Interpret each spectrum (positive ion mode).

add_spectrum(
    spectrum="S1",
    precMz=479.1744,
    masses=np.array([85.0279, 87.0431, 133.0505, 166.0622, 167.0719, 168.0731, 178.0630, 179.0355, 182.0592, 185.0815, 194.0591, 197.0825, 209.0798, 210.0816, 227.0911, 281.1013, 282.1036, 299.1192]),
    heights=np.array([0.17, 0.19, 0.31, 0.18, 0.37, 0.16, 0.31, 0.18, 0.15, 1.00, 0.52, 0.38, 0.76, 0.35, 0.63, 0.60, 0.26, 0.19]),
    label=["C4H5O2+", "C4H7O2+", "", "C9H10O3+•", "", "", "C10H10O3+•", "", "", "C9H13O4+", "", "", "C11H13O4+", "", "C11H15O5+", "C14H17O6+", "", ""]
)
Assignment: [M+H]+ of C20H30O13; a weak lead is COc1cc(OC2OC(COC3OCC(O)C(O)C3O)C(O)C(O)C2O)cc(OC)c1OC or something close to it. This scan alone may not settle the call. RT 2.0 min.
Candidates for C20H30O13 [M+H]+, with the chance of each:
Kelampayoside A, COc1cc(OC2OC(COC3OCC(O)(CO)C3O)C(O)C(O)C2O)cc(OC)c1OC: 9%
COc1cc(OC2OC(COC3OCC(O)C(O)C3O)C(O)C(O)C2O)cc(OC)c1OC: 7%
none of these: 84%

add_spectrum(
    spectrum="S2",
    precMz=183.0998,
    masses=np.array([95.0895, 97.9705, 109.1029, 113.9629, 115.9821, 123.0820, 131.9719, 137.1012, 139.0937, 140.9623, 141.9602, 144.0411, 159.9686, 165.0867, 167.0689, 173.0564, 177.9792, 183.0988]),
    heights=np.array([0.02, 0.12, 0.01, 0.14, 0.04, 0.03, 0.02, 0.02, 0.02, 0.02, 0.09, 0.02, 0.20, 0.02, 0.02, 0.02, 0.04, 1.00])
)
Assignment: Reads as inorganic or metal-containing ion. RT 0.9 min.

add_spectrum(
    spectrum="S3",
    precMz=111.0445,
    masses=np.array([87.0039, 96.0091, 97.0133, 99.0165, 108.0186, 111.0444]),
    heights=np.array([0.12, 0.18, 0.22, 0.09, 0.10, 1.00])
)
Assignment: Ion formula probably C6H7O2+. This scan alone may not settle the call. RT 0.6 min.

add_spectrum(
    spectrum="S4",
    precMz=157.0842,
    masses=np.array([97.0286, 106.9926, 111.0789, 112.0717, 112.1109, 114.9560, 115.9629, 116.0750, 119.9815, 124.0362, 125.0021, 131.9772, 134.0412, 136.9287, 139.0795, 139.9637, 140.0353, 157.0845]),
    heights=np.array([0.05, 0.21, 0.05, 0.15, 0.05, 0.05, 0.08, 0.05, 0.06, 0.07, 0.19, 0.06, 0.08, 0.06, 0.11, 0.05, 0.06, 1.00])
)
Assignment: Ion formula probably C6H14NaO3+. The call may need more than this one scan. RT 0.6 min.

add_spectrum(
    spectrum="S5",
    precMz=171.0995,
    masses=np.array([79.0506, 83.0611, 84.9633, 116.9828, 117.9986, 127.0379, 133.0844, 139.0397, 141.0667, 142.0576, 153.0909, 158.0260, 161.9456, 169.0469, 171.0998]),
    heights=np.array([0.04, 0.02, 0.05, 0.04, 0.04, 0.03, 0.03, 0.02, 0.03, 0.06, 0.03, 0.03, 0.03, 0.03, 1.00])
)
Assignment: Ion formula probably C7H16NaO3+. This scan alone may not settle the call. RT 1.8 min.

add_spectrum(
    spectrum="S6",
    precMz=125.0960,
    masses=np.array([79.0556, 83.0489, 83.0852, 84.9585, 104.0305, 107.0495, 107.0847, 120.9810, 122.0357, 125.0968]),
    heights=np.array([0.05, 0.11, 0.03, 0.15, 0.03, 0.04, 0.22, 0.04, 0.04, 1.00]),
    label=["", "C5H7O+ (C3H6 lost)", "C6H11+ (C2H2O lost)", "", "", "", "C8H11+ (H2O lost)", "", "", "C8H13O+ (precursor)"]
)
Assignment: Ion formula C8H13O+; adduct and structure open. This scan alone may not settle the call. RT 1.0 min.
Candidates, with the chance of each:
gamma-Octanolactone, CCCCC1CCC(=O)O1 as [M+H-H2O]+: 30%
2,3-Dimethyl-2-cyclohexen-1-one, CC1=C(C)C(=O)CCC1 as [M+H]+: 9%
2-ethenylhex-2-enal, C=CC(C=O)=CCCC as [M+H]+: 7%
none of these: 54%

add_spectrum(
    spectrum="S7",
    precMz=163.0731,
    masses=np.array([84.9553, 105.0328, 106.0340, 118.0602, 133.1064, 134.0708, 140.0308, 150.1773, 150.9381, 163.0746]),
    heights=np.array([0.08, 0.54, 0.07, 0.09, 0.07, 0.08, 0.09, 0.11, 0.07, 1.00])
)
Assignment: Fragments with one fitting formula: 134.0708 C7H8N3+. Formula candidates: C6H7N6+, score 0.10. RT 1.6 min.

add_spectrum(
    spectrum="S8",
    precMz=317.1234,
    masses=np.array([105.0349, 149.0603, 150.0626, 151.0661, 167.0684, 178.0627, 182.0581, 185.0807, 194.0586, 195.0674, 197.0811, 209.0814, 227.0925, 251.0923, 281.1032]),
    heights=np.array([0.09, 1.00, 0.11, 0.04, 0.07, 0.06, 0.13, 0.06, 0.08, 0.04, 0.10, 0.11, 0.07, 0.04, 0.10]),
    label=["", "C9H9O2+", "", "", "", "", "C9H10O4+•", "C9H13O4+", "", "", "C10H13O4+", "C11H13O4+", "", "C13H15O5+ (CH6O3 lost)", "C14H17O6+ (2 H2O lost)"]
)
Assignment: Ion formula probably C14H21O8+. May be an in-source fragment. RT 2.0 min.

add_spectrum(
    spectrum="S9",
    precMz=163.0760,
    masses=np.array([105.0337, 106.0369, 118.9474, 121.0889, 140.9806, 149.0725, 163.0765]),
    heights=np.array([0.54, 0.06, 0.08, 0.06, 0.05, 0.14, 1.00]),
    label=["C7H5O+ (C3H6O lost)", "", "", "", "", "", "C10H11O2+ (precursor)"]
)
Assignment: Ion formula probably C10H11O2+. This scan alone may not settle the call. RT 0.6 min.
Candidates, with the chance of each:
Allyl benzoate, C=CCOC(=O)c1ccccc1 as [M+H]+: 30%
Benzoylacetone, CC(=O)CC(=O)c1ccccc1 as [M+H]+: 9%
3-hydroxypropyl benzoate, O=C(OCCCO)c1ccccc1 as [M+H-H2O]+: 5%
none of these: 56%

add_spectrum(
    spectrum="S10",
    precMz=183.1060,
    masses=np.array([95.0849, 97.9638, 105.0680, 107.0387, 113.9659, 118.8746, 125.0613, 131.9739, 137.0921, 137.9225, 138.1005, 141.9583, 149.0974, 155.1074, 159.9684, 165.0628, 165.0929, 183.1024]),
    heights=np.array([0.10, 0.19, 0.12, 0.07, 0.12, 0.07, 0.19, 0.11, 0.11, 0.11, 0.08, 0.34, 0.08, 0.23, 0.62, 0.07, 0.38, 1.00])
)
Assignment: Reads as inorganic or metal-containing ion. This scan alone may not settle the call. RT 1.6 min.

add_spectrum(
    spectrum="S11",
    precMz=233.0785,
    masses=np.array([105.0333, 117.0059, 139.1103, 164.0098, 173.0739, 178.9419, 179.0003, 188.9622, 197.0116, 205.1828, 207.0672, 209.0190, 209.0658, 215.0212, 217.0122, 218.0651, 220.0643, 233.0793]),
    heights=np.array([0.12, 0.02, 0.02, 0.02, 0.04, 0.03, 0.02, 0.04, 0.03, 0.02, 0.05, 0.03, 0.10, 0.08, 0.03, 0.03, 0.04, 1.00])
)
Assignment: Ion formula C11H14NaO4+; adduct and structure open. Another ion of the same compound would help confirm this. RT 1.4 min.

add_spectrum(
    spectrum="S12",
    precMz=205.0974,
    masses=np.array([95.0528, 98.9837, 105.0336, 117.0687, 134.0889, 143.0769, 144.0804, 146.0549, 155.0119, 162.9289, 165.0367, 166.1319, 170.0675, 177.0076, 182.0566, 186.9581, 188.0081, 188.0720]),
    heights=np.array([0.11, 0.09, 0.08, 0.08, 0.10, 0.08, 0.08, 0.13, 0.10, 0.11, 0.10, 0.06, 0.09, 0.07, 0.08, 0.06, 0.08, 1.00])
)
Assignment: C11H13N2O2+; most likely C11H12N2O2 as [M+H]+. No structure assigned. RT 0.9 min.

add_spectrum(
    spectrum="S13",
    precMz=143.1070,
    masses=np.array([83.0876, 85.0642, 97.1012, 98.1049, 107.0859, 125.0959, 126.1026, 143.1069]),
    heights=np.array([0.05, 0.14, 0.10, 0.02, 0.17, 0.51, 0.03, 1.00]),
    label=["", "C5H9O+ (C3H6O lost)", "C7H13+ (CH2O2 lost)", "", "C8H11+ (2 H2O lost)", "C8H13O+ (H2O lost)", "", "C8H15O2+ (precursor)"]
)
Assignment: C8H15O2+; most likely C8H14O2 as [M+H]+. No structure assigned. RT 0.9 min.

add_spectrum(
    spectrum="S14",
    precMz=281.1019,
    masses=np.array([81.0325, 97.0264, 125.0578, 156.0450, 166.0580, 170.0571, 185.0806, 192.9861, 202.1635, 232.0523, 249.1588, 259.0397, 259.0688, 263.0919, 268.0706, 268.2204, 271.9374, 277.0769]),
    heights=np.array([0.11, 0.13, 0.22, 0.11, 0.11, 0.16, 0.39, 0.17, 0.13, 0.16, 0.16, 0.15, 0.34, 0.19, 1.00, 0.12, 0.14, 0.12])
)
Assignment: Ion formula probably C14H17O6+. The call may need more than this one scan. Much of the strong signal is not assigned to this ion. RT 2.1 min.

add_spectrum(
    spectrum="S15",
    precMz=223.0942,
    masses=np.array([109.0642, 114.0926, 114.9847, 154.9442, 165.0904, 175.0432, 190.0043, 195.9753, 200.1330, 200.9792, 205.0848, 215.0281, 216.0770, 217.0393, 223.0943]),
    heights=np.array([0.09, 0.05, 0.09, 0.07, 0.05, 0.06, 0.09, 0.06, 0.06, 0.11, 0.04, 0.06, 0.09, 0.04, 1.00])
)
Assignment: Ion formula probably C10H16NaO4+. This scan alone may not settle the call. RT 1.5 min.

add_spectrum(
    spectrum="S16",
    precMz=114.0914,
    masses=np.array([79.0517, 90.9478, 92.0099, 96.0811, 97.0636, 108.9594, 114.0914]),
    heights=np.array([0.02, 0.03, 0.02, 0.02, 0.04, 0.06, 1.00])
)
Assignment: Ion formula C6H12NO+; adduct and structure open. This scan alone may not settle the call. RT 1.0 min.

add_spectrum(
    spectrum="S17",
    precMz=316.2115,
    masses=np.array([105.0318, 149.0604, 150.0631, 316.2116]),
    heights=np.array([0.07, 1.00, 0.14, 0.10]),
    label=["", "C9H9O2+", "", "C16H30NO5+ (precursor)"]
)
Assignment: Ion formula probably C16H30NO5+. This scan alone may not settle the call. RT 2.0 min.

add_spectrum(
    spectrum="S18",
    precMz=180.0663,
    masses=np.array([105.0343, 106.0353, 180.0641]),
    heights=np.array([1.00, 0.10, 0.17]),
    label=["C7H5O+ (C2H5NO2 lost)", "", "C9H10NO3+ (precursor)"]
)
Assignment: Ion formula C9H10NO3+; adduct and structure open. This scan alone may not settle the call. RT 1.5 min.

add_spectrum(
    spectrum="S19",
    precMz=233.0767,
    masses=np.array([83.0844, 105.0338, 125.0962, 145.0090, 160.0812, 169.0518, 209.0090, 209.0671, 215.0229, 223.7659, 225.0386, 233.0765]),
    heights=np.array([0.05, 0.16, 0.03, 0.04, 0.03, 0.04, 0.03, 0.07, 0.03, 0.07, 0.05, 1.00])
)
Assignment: Ion formula probably C14H11F2O+. RT 1.1 min.

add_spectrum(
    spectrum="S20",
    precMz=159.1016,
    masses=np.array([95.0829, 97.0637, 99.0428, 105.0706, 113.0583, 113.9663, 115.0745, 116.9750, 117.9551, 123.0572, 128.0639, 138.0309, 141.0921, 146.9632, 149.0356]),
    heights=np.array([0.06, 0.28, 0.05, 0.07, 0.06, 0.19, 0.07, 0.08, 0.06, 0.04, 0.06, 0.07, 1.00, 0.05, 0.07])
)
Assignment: Ion formula C8H15O3+; adduct and structure open. This scan alone may not settle the call. RT 1.1 min.

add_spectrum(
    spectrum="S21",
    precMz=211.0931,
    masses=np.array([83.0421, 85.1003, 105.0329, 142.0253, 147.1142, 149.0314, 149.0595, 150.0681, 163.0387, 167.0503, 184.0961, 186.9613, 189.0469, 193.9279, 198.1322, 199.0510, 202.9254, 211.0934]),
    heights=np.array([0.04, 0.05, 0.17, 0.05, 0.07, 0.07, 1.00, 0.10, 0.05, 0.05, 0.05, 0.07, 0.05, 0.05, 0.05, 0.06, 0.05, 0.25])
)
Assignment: Ion formula probably C9H16NaO4+. This scan alone may not settle the call. RT 1.8 min.

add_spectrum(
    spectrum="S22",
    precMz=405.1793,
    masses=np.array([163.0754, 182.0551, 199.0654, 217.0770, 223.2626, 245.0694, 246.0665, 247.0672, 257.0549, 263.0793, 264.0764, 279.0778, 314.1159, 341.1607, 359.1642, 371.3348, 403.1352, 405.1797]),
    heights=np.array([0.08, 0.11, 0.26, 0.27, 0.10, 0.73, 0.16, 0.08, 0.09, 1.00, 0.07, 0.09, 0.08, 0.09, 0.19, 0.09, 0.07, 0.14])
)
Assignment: Ion formula probably C24H25N2O4+. This scan alone may not settle the call. RT 0.9 min.

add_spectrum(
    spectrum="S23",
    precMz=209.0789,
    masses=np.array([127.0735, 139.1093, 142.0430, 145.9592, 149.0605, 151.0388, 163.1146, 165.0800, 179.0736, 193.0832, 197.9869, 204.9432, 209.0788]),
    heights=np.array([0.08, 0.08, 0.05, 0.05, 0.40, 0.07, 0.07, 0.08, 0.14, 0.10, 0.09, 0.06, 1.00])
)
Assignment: Ion formula probably C9H14NaO4+. This scan alone may not settle the call. RT 2.0 min.

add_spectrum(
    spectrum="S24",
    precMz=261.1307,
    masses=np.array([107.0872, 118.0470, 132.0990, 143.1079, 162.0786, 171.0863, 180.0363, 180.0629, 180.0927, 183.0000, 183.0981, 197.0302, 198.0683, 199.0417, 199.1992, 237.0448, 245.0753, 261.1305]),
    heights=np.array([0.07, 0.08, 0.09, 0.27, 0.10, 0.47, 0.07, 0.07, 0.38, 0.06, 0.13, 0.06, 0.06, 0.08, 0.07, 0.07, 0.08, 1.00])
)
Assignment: Ion formula probably C10H22NaO6+. Another ion of the same compound would help confirm this. RT 1.0 min.

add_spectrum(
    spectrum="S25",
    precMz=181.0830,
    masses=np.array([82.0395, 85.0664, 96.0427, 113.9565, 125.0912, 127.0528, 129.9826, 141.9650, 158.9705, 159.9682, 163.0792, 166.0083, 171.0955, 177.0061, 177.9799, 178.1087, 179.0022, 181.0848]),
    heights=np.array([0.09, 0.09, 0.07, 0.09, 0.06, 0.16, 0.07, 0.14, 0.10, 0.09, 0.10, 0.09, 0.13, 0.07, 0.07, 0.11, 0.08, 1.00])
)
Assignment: Ion formula probably C8H14NaO3+. Another ion of the same compound would help confirm this. RT 1.0 min.

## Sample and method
Source: Homo sapiens
Acquired on: maXis
Material: feces
Title: Danone fermentation study
